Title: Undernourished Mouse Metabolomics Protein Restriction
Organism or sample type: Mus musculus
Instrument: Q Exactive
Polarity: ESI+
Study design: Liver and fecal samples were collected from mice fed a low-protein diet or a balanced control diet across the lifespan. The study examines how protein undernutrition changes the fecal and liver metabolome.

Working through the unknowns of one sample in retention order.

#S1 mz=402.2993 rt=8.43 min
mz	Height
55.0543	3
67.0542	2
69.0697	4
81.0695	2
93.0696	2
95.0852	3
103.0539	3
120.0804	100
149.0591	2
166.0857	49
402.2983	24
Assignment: Tentatively the lipid FA 16:1 amide of phenylalanine (C25H39NO3, [M+H]+). Estimated probability 0.68.
Fragment ions: 120.0804 C8H10N+ | 166.0857 C9H12NO2+ | 402.2983 C25H40NO3+ precursor

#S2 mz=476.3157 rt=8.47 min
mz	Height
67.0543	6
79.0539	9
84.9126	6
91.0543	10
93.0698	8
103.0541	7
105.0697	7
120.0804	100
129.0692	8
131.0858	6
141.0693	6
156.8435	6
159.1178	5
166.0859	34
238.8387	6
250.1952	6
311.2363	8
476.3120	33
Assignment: Tentatively the lipid FA 22:6 amide of phenylalanine (C31H41NO3, [M+H]+). Estimated probability 0.62.
Fragment ions: 67.0543 C5H7+ | 79.0539 C6H7+ | 91.0543 C7H7+ | 93.0698 C7H9+ | 103.0541 C8H7+ | 105.0697 C8H9+ | 120.0804 C8H10N+ | 129.0692 C10H9+ | 131.0858 C10H11+ | 141.0693 C11H9+ | 166.0859 C9H12NO2+ | 311.2363 C22H31O+ | 476.3120 C31H42NO3+ precursor

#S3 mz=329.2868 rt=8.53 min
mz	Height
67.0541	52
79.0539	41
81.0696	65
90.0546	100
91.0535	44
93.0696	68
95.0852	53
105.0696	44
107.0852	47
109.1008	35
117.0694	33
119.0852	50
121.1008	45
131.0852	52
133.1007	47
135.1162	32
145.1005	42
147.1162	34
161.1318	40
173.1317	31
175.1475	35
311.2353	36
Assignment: Tentative composition C19H38NO3+. What was isolated is the M+1 isotope of that ion. Estimated probability 0.67.
